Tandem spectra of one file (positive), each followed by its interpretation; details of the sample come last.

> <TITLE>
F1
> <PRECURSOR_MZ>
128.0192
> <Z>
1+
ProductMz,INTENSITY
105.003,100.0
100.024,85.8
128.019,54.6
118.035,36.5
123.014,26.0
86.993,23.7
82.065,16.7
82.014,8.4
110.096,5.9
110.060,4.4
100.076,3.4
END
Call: Reads as magnesium adduct ion (MgC3H6NO3+). Retention time: 1.1 min.

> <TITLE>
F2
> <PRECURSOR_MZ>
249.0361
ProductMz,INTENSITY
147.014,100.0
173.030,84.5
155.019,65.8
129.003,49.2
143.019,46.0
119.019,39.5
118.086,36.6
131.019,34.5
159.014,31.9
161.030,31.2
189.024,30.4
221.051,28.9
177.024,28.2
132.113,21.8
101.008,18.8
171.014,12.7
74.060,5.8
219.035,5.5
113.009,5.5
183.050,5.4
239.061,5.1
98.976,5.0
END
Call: No confident formula. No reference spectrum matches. Retention time: 1.1 min.

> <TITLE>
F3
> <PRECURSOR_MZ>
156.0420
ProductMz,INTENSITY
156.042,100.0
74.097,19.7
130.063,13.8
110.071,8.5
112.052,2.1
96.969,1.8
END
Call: Best ion formula, uncertain: C5H11KNO2+. This ion alone may not settle the call. Retention time: 1.1 min.

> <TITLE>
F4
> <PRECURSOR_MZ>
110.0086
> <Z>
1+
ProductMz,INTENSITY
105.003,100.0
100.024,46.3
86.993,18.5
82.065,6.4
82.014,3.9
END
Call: Reads as magnesium adduct ion (MgC3H4NO2+). Retention time: 1.1 min.

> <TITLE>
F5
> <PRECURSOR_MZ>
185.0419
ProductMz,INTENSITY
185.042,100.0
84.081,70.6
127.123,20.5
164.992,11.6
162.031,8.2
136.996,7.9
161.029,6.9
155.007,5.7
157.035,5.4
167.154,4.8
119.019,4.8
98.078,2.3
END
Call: No confident formula. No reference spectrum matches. Retention time: 1.0 min.

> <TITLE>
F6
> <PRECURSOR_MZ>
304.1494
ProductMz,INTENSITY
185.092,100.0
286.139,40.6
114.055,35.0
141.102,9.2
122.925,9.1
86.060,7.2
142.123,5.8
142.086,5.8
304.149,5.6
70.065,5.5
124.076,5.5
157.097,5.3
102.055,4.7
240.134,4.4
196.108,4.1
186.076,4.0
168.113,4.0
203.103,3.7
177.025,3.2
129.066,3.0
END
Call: Likely Nicotianamine, NC(CCNC(CCN1CCC1C(=O)O)C(=O)O)C(=O)O (C12H21N3O6, [M+H]+). Likely class: Carboxylic acids and derivatives. Retention time: 1.1 min.
Fragment ions: 70.065 C4H8N+ | 86.060 C4H8NO+ | 102.055 C4H8NO2+ | 114.055 C5H8NO2+ | 124.076 C7H10NO+ | 141.102 C7H13N2O+ | 142.086 C7H12NO2+ | 142.123 C8H16NO+ | 157.097 C7H13N2O2+ | 185.092 C8H13N2O3+ | 186.076 C8H12NO4+ | 196.108 C9H14N3O2+ | 240.134 C11H18N3O3+ loss of CH2O2 + H2O | 286.139 C12H20N3O5+ loss of H2O | 304.149 C12H22N3O6+ precursor
Chance of each structure for C12H21N3O6 [M+H]+: Nicotianamine, NC(CCNC(CCN1CCC1C(=O)O)C(=O)O)C(=O)O (0.75) | something else (0.25)

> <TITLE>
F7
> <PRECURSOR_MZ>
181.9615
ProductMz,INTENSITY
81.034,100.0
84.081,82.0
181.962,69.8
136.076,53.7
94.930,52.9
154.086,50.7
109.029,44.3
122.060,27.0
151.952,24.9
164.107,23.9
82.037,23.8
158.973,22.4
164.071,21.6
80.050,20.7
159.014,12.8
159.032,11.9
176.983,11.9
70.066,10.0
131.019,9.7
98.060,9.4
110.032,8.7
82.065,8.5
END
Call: Reads as inorganic or metal-containing ion. This scan alone may not settle the call. Retention time: 1.1 min.

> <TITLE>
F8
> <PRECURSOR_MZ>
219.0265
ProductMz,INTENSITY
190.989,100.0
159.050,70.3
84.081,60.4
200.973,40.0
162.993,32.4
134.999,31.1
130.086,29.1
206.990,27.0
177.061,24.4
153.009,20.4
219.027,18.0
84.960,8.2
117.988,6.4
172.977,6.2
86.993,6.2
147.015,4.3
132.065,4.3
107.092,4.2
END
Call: No confident formula. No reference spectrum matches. Retention time: 1.0 min.

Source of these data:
Sample origin: Solanum lycopersicum
MS platform: Q Exactive
Material: Seedling
Method: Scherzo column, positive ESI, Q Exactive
Time: 2 days post planting
Extract: methanol-water (1:1)
Dataset: Tomato Endophyte Positive Mode
